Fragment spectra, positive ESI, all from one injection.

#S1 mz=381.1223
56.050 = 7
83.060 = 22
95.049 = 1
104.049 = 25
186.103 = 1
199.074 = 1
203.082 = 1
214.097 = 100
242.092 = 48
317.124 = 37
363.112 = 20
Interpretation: Tentative composition C16H21N4O5S+. Confidence 0.50. RT 4.8 min.
Fragment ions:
363.112 C16H19N4O4S+ loss of H2O
317.124 C15H17N4O4+ loss of CH4OS
242.092 C13H12N3O2+
214.097 C12H12N3O+
104.049 C7H6N+
83.060 C4H7N2+
56.050 C3H6N+

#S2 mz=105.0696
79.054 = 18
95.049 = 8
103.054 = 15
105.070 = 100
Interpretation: The ion is C8H9+. RT 4.8 min.

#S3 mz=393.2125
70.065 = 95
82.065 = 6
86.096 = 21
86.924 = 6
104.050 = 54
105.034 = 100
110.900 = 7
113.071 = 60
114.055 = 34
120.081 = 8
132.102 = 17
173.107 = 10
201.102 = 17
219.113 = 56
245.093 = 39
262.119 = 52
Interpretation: Low-mass fragments fit 173.107 C11H13N2+, 132.102 C6H14NO2+, 120.081 C8H10N+, 114.055 C5H8NO2+, 113.071 C5H9N2O+, 104.050 C7H6N+, 86.096 C5H12N+, 82.065 C5H8N+, 70.065 C4H8N+. Often a marker: 86.096 (leucine or isoleucine immonium), 70.065 (proline immonium); isomers are possible. Ranked ion formulas (unconfirmed): C19H29N4O5+, score 0.10. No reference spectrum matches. RT 4.8 min.

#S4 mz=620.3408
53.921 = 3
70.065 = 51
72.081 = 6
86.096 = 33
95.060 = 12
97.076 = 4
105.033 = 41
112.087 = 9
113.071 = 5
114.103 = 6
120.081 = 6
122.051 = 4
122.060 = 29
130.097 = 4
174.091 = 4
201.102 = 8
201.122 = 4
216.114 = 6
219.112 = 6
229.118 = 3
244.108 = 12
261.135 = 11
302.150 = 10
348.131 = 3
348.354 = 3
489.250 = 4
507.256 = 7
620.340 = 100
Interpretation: Low-mass fragments fit 130.097 C5H12N3O+, 122.060 C7H8NO+, 120.081 C8H10N+, 114.103 C5H12N3+, 113.071 C5H9N2O+, 112.087 C5H10N3+, 97.076 C5H9N2+, 95.060 C5H7N2+, 86.096 C5H12N+, 72.081 C4H10N+, 70.065 C4H8N+. Often a marker: 86.096 (leucine or isoleucine immonium), 70.065 (proline immonium); isomers are possible. Formula: undetermined. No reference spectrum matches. RT 4.9 min.

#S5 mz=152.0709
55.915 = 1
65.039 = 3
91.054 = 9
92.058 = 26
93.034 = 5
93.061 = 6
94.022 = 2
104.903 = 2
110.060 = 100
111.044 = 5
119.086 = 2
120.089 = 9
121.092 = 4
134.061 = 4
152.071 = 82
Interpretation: [M+H]+ of C8H9NO2, probably Acetaminophen, CC(=O)Nc1ccc(O)cc1. Confidence 0.86. RT 4.9 min.
Possible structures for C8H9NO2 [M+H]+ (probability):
Acetaminophen, CC(=O)Nc1ccc(O)cc1 86%
not listed 14%
Fragment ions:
152.071 C8H10NO2+ (precursor)
111.044 C6H7O2+ loss of C2H3N
110.060 C6H8NO+ loss of C2H2O
93.034 C6H5O+ from *c1ccc(O)cc1
91.054 C7H7+ loss of CH3NO2

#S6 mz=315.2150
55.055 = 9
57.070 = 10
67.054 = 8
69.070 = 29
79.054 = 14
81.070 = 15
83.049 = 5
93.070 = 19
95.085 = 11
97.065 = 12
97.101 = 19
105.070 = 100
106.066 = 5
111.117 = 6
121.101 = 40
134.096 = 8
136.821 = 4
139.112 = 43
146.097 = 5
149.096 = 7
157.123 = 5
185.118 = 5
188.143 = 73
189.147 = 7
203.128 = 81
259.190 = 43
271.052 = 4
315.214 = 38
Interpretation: Low-mass fragments fit 139.112 C9H15O+, 134.096 C9H12N+, 121.101 C9H13+, 111.117 C8H15+, 106.066 C7H8N+, 105.070 C8H9+, 97.101 C7H13+, 97.065 C6H9O+, 95.085 C7H11+, 93.070 C7H9+, 81.070 C6H9+, 79.054 C6H7+, 69.070 C5H9+, 67.054 C5H7+, 57.070 C4H9+, 55.055 C4H7+. Formula: undetermined. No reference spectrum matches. RT 5.0 min.

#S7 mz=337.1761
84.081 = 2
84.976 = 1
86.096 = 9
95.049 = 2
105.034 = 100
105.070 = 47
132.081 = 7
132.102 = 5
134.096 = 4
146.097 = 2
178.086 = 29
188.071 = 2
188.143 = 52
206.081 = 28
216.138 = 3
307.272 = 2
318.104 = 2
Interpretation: Tentative composition C17H25N2O5+. Confidence 0.76. RT 5.0 min.
Fragment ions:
206.081 C11H12NO3+
188.143 C13H18N+
178.086 C10H12NO2+
134.096 C9H12N+
132.102 C6H14NO2+
132.081 C9H10N+
105.070 C8H9+
105.034 C7H5O+
86.096 C5H12N+

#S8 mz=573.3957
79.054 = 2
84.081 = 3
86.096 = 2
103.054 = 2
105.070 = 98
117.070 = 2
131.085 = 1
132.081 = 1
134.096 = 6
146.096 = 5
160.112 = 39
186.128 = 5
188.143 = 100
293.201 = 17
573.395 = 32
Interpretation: Low-mass fragments fit 160.112 C11H14N+, 134.096 C9H12N+, 105.070 C8H9+. Ranked ion formulas (unconfirmed): C39H49N4+, score 0.15. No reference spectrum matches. RT 5.0 min.

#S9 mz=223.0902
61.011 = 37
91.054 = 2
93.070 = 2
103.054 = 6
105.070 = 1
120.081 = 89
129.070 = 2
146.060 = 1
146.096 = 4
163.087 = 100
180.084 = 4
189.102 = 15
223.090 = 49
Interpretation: [M+H]+ of C11H14N2OS, probably 4-phenyl-1-(2-sulfanylethyl)imidazolidin-2-one, O=C1NC(c2ccccc2)CN1CCS. Likely class: Benzene and substituted derivatives. Confidence 0.76. RT 5.1 min.
Possible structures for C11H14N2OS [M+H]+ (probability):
4-phenyl-1-(2-sulfanylethyl)imidazolidin-2-one, O=C1NC(c2ccccc2)CN1CCS 76%
not listed 24%
Fragment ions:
223.090 C11H15N2OS+ (precursor)
189.102 C11H13N2O+ loss of H2S
180.084 C10H14NS+ loss of HNCO
163.087 C9H11N2O+ from *N1CC(c2ccccc2)NC1=O
120.081 C8H10N+
103.054 C8H7+
61.011 C2H5S+

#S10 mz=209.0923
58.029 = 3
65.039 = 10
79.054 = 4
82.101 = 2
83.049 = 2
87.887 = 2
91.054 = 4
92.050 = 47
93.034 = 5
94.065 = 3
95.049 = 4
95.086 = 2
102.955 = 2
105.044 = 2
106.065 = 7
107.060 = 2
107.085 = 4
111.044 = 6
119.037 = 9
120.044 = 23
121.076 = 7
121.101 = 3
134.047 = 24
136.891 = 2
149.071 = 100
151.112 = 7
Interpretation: Likely formula C10H12N2O3 ([M+H]+, ion C10H13N2O3+). Confidence 0.78. RT 5.1 min.
Fragment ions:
149.071 C8H9N2O+ loss of C2H4O2
134.047 C7H6N2O+•
121.076 C7H9N2+ loss of C3H4O3
120.044 C7H6NO+ loss of C3H7NO2
111.044 C6H7O2+ loss of C4H6N2O
106.065 C7H8N+
93.034 C6H5O+
92.050 C6H6N+
79.054 C6H7+
65.039 C5H5+

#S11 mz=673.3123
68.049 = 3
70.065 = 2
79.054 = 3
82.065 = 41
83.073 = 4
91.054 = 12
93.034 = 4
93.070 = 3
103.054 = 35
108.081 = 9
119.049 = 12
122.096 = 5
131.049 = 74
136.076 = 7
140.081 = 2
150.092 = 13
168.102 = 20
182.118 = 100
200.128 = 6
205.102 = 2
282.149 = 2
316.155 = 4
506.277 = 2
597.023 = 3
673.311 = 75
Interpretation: Tentative composition C38H45N2O9+. Confidence 0.60. RT 5.1 min.
Possible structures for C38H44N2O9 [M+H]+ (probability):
COC(=O)C1C(OC(=O)C2C(C(=O)OC3CC4C(=O)CC(C3C(=O)OC)N4C)C(c3ccccc3)C2c2ccccc2)CC2CCC1N2C (in silico) 4%
COC(=O)C1C(OC(=O)C2C(C(=O)OC3CC4CC(=O)C(C3C(=O)OC)N4C)C(c3ccccc3)C2c2ccccc2)CC2CCC1N2C (in silico) 3%
COC(=O)C1C(OC(=O)C2C(c3ccccc3)C(C(=O)OC3CC4CCC(C3C(=O)C(=O)O)N4C)C2c2ccccc2)CC2CCC1N2C (in silico) 3%
not listed 90%
Fragment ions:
673.311 C38H45N2O9+ (precursor)
316.155 C18H22NO4+
200.128 C10H18NO3+
182.118 C10H16NO2+
168.102 C9H14NO2+
150.092 C9H12NO+
136.076 C8H10NO+
131.049 C9H7O+
122.096 C8H12N+
119.049 C8H7O+
108.081 C7H10N+
103.054 C8H7+
93.034 C6H5O+
91.054 C7H7+
82.065 C5H8N+

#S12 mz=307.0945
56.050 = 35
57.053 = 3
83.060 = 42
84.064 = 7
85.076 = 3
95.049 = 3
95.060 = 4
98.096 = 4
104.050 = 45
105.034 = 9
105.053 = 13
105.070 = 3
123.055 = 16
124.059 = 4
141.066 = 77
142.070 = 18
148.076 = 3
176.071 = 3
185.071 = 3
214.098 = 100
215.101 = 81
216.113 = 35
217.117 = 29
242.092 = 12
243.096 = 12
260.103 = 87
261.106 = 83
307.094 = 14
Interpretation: Low-mass fragments fit 141.066 C6H9N2O2+, 123.055 C6H7N2O+, 104.050 C7H6N+, 83.060 C4H7N2+, 56.050 C3H6N+. Formula: undetermined. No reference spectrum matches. RT 5.2 min.

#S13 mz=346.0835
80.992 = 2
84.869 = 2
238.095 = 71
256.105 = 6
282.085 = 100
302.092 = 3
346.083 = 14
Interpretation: Tentative composition C14H17N3NaO4S+. Confidence 0.70. RT 5.2 min.
Fragment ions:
346.083 C14H17N3NaO4S+ (precursor)
282.085 C13H13N3NaO3+ loss of CH4OS
256.105 C12H15N3NaO2+ loss of C2H2O2S
238.095 C12H13N3NaO+

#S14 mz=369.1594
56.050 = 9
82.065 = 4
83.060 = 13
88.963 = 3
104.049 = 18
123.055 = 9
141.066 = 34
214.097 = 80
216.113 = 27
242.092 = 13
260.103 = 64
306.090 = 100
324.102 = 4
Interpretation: Ranked ion formulas (unconfirmed): C16H25N4O4S+, score 0.53. Top candidate: [M+H]+ of C16H24N4O4S. If C16H25N4O4S+: assigned ions: 306.090 C14H16N3O3S+, 260.103 C13H14N3O3+, 242.092 C13H12N3O2+, 216.113 C12H14N3O+, 214.097 C12H12N3O+, 141.066 C6H9N2O2+, 123.055 C6H7N2O+, 104.049 C7H6N+, 83.060 C4H7N2+, 82.065 C5H8N+, 56.050 C3H6N+. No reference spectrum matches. RT 5.2 min.

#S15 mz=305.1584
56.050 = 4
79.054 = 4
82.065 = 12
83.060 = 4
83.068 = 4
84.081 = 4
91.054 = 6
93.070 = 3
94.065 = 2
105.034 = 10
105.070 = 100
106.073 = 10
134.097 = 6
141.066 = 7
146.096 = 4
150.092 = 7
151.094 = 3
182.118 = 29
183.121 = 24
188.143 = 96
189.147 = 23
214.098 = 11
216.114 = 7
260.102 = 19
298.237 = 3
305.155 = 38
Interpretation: [M+H]+ of C17H21NO4, probably Cocaine, COC(=O)C1C(OC(=O)c2ccccc2)CC2CCC1N2C. What was isolated is the M+1 isotope of that ion. Confidence 0.73. RT 5.2 min.

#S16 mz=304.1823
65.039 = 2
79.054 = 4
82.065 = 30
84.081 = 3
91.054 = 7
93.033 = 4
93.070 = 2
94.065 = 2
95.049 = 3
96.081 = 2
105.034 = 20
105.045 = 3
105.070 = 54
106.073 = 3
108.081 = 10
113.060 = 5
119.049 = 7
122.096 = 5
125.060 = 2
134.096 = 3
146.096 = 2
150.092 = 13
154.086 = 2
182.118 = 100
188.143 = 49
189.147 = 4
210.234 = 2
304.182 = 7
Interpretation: Low-mass fragments fit 108.081 C7H10N+, 105.070 C8H9+, 91.054 C7H7+, 82.065 C5H8N+. Formula: undetermined. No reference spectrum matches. RT 5.2 min.

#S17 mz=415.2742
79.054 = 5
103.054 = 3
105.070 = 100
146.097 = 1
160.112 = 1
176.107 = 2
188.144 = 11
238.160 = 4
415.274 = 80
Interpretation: Likely formula C28H34N2O ([M+H]+, ion C28H35N2O+). Confidence 0.81. RT 5.2 min.
Fragment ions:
415.274 C28H35N2O+ (precursor)
188.144 C13H18N+
105.070 C8H9+
79.054 C6H7+

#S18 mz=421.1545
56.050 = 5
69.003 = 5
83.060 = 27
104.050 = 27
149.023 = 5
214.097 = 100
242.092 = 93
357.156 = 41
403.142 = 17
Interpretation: Tentative composition C19H25N4O5S+. Confidence 0.50. RT 5.2 min.
Fragment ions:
403.142 C19H23N4O4S+ loss of H2O
357.156 C18H21N4O4+ loss of CH4OS
242.092 C13H12N3O2+
214.097 C12H12N3O+
149.023 C8H5O3+
104.050 C7H6N+
83.060 C4H7N2+
56.050 C3H6N+

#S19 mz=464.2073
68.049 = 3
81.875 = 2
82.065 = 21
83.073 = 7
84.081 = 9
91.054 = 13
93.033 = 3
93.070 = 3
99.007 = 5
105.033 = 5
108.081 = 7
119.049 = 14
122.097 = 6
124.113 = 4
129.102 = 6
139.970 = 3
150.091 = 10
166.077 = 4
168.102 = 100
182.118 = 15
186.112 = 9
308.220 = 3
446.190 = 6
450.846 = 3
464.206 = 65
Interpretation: Ranked ion formulas (unconfirmed): C27H30NO6+, score 0.82. If C27H30NO6+: main product ions: 186.112 C9H16NO3+, 182.118 C10H16NO2+, 168.102 C9H14NO2+, 150.091 C9H12NO+, 124.113 C8H14N+, 122.097 C8H12N+, 119.049 C8H7O+, 108.081 C7H10N+, 105.033 C7H5O+, 99.007 C4H3O3+, 91.054 C7H7+, 84.081 C5H10N+, 82.065 C5H8N+. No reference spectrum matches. RT 5.3 min.

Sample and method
Organism: Homo sapiens
Acquired on: Q Exactive
Sample: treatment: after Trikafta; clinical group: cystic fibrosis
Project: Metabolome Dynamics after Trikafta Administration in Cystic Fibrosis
